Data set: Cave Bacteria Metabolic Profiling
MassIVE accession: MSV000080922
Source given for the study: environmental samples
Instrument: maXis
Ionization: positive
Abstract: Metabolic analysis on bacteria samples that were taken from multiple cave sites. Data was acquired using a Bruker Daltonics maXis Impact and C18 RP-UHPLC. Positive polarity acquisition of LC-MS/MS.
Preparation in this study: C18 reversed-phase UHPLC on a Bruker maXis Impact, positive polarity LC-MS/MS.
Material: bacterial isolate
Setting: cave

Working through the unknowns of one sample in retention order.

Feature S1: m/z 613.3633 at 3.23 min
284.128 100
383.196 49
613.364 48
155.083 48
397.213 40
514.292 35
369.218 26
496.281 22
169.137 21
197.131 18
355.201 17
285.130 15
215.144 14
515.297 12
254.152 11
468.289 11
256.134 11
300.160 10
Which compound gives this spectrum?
C28H49N6O9+; most likely C28H48N6O9 as [M+H]+. No structure assigned. A better scan would help confirm this. Estimated probability 0.79.
Assigned peaks: 155.083 = C7H11N2O2+ | 197.131 = C15H17+ | 215.144 = C15H19O+ | 256.134 = C16H18NO2+ | 284.128 = C17H18NO3+ | 300.160 = C18H22NO3+ | 369.218 = C17H29N4O5+ | 383.196 = C17H27N4O6+ | 397.213 = C18H29N4O6+ | 496.281 = C23H38N5O7+ | 514.292 = C23H40N5O8+

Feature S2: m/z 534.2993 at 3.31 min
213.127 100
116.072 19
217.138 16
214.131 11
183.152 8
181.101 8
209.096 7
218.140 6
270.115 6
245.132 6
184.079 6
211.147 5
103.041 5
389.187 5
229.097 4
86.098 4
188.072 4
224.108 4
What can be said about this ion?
C26H40N5O7+; most likely C26H39N5O7 as [M+H]+. No structure assigned. Estimated probability 0.79.
Assigned peaks: 86.098 = C5H12N+ | 116.072 = C5H10NO2+ | 181.101 = C14H13+ | 209.096 = C15H13O+ | 211.147 = C16H19+ | 213.127 = C15H17O+ | 229.097 = C13H13N2O2+ | 245.132 = C19H17+ | 270.115 = C16H16NO3+ | 389.187 = C24H25N2O3+

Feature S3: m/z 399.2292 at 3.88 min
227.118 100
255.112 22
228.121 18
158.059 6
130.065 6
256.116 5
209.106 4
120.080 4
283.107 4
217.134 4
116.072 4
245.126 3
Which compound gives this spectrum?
Formula candidates: C23H31N2O4+ (score 0.18, explains 89%).
